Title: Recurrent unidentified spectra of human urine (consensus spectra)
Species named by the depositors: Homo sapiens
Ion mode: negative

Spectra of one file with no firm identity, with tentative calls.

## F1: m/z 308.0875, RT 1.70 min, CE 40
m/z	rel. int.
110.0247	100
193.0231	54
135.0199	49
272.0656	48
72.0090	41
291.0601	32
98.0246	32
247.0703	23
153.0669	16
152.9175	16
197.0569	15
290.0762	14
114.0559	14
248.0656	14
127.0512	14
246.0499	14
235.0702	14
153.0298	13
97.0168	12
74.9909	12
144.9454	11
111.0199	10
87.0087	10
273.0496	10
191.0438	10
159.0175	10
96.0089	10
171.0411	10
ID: Neutral losses: NH3 to 291.0601, H2O to 290.0762, 2 H2O to 272.0656, C2H4O2 to 248.0656. Fragments with one fitting formula: 114.0559 C5H8NO2-, 110.0247 C5H4NO2-, 98.0246 C4H4NO2-, 96.0089 C4H2NO2-, 87.0087 C3H3O3-, 72.0090 C2H2NO2-.

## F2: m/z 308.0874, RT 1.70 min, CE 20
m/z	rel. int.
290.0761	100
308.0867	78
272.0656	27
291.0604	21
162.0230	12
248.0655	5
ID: Neutral losses: NH3 to 291.0604, H2O to 290.0761, 2 H2O to 272.0656.

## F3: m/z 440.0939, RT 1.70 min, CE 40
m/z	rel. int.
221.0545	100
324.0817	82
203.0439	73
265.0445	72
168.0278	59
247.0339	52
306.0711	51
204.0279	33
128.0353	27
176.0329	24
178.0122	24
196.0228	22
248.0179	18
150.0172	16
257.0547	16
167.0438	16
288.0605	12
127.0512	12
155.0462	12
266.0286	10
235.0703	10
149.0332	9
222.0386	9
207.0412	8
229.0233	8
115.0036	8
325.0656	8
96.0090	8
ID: Fragments with one fitting formula: 128.0353 C5H6NO3-, 115.0036 C4H3O4-, 96.0090 C4H2NO2-.

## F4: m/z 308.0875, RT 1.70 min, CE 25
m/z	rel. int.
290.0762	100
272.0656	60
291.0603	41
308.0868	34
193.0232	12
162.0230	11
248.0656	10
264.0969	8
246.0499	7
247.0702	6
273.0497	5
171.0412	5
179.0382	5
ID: Neutral losses: NH3 to 291.0603, H2O to 290.0762, 2 H2O to 272.0656.

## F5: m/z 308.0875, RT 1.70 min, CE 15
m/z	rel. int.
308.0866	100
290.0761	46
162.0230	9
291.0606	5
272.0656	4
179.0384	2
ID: Neutral losses: NH3 to 291.0606, H2O to 290.0761. Formula candidates: C13H14N3O6- 0.53. Top candidate: [M-H]- of C13H15N3O6. Under C13H14N3O6-: fragments: 291.0606 C13H11N2O6-, 290.0761 C13H12N3O5-, 272.0656 C13H10N3O4-.

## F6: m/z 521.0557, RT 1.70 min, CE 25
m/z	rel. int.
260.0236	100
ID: The ion is C18H21N2O12S2-. This scan alone may not settle the call. Estimated probability 0.97.
Peak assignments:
- 260.0236 C9H10NO6S-

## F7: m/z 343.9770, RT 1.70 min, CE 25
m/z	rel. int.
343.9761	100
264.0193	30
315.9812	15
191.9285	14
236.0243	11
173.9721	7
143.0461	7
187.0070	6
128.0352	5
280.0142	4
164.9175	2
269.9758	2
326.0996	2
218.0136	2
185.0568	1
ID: Neutral losses: CO to 315.9812, SO3 to 264.0193. Fragments with one fitting formula: 128.0352 C5H6NO3-.

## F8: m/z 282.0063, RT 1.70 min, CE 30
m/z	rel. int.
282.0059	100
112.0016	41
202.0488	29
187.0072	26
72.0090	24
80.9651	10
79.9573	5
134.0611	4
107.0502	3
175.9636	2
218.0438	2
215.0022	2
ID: Ion C9H9NNaO6S-, likely [M+Na-2H]- of C9H11NO6S; structure open. Another ion of the same compound would help confirm this. Estimated probability 0.79.
Peak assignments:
- 72.0090 C2H2NO2-
- 80.9651 HO3S-
- 107.0502 C7H7O-
- 112.0016 C2H3NNaO3-
- 134.0611 C8H8NO-
- 175.9636 C2H3NNaO5S-
- 187.0072 C7H7O4S-
- 202.0488 C9H9NNaO3-
- 215.0022 C8H7O5S-
- 218.0438 C9H9NNaO4-
- 282.0059 precursor

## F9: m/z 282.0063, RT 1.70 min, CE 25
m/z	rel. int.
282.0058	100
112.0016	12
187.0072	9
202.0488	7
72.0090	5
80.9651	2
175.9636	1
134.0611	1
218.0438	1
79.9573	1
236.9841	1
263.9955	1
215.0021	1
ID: Ion C9H9NNaO6S-, likely [M+Na-2H]- of C9H11NO6S; structure open. Another ion of the same compound would help confirm this. Estimated probability 0.78.
Peak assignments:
- 72.0090 C2H2NO2-
- 80.9651 HO3S-
- 112.0016 C2H3NNaO3-
- 134.0611 C8H8NO-
- 175.9636 C2H3NNaO5S-
- 187.0072 C7H7O4S-
- 202.0488 C9H9NNaO3-
- 215.0021 C8H7O5S-
- 218.0438 C9H9NNaO4-
- 236.9841 C8H6NaO5S-
- 263.9955 C9H7NNaO5S-
- 282.0058 precursor

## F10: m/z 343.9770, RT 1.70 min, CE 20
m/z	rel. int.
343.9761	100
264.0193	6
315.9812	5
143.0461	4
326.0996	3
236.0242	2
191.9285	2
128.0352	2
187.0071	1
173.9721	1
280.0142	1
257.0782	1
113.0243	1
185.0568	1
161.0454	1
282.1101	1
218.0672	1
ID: Neutral losses: CO to 315.9812, SO3 to 264.0193. Fragments with one fitting formula: 128.0352 C5H6NO3-, 113.0243 C5H5O3-.

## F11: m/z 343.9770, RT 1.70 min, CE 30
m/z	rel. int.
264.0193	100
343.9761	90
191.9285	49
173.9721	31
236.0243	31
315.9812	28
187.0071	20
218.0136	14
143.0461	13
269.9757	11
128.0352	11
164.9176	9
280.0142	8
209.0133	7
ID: Neutral losses: CO to 315.9812, C2H2O3 to 269.9757, SO3 to 264.0193. Fragments with one fitting formula: 128.0352 C5H6NO3-.

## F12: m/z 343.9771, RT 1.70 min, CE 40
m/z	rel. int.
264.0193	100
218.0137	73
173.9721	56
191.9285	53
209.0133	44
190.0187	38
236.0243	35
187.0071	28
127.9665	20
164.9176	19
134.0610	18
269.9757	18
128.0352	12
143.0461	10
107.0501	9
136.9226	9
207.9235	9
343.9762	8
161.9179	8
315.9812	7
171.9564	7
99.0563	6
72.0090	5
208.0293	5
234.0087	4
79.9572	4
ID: Neutral losses: C2H2O3 to 269.9757, SO3 to 264.0193. Fragments with one fitting formula: 128.0352 C5H6NO3-, 99.0563 C4H7N2O-, 72.0090 C2H2NO2-.

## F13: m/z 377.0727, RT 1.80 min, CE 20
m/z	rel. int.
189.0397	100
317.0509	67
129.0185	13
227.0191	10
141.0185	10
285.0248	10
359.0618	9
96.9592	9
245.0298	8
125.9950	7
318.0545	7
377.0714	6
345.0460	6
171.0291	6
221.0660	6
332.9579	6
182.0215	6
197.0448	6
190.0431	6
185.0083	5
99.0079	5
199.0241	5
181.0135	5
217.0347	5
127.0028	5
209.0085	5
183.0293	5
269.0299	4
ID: Neutral losses: C2H4O2 to 317.0509. Formula candidates: C14H17O12- 0.81; C18H17O7S- 0.12. Top candidate: [M-H]- of C14H18O12. Under C14H17O12-: fragment formulas: 359.0618 C14H15O11-, 345.0460 C13H13O11-, 317.0509 C12H13O10-, 285.0248 C11H9O9-, 269.0299 C11H9O8-, 245.0298 C9H9O8-, 227.0191 C9H7O7-, 221.0660 C8H13O7-, 217.0347 C8H9O7-, 209.0085 C9H5O6-, 199.0241 C8H7O6-, 197.0448 C9H9O5-, 189.0397 C7H9O6-, 185.0083 C7H5O6-, 183.0293 C8H7O5-, 181.0135 C8H5O5-, 171.0291 C7H7O5-, 141.0185 C6H5O4-, 129.0185 C5H5O4-, 127.0028 C5H3O4-, 99.0079 C4H3O3-.

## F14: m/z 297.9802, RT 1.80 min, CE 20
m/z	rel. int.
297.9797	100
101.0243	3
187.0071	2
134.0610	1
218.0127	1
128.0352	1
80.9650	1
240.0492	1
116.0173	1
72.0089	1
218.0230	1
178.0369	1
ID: Neutral losses: SO3 to 218.0230, HPO3 to 218.0127. Fragments with one fitting formula: 72.0089 C2H2NO2-.

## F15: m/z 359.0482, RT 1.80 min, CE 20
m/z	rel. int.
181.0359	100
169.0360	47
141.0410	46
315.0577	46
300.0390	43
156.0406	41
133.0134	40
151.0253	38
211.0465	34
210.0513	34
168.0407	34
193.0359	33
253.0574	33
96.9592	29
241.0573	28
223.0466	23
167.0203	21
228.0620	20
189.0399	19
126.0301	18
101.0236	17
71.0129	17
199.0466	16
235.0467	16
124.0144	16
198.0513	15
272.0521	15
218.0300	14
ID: Neutral losses: CO2 to 315.0577, C2H8NO4P to 218.0300. Fragments with one fitting formula: 168.0407 C6H6N3O3-, 71.0129 C3H3O2-. Formula candidates: C11H11N4O10- 0.18.

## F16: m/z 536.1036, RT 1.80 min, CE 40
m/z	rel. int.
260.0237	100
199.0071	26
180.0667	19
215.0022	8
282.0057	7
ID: Formula candidates: C27H22NO9S- 0.24.

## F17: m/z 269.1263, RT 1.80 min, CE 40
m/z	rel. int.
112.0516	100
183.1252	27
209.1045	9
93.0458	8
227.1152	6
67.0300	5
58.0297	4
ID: Ion C11H17N4O4-, likely [M-H]- of C11H18N4O4; structure open. Estimated probability 0.79.
Ranked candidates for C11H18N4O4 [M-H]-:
- CC(=O)NC(CCCN=C1NC(=O)C(C)N1)C(=O)O (in silico): 20%
- none of these: 80%
Peak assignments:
- 58.0297 C2H4NO-
- 67.0300 C3H3N2-
- 93.0458 C5H5N2-
- 112.0516 C4H6N3O-
- 183.1252 C8H15N4O-
- 209.1045 C9H13N4O2-
- 227.1152 C9H15N4O3-

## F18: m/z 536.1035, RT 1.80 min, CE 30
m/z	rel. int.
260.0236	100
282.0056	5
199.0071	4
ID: Formula candidates: C27H22NO9S- 0.24.

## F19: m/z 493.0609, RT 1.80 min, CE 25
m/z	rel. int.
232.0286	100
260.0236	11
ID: Formula candidates: C17H21N2O11S2- 0.11.
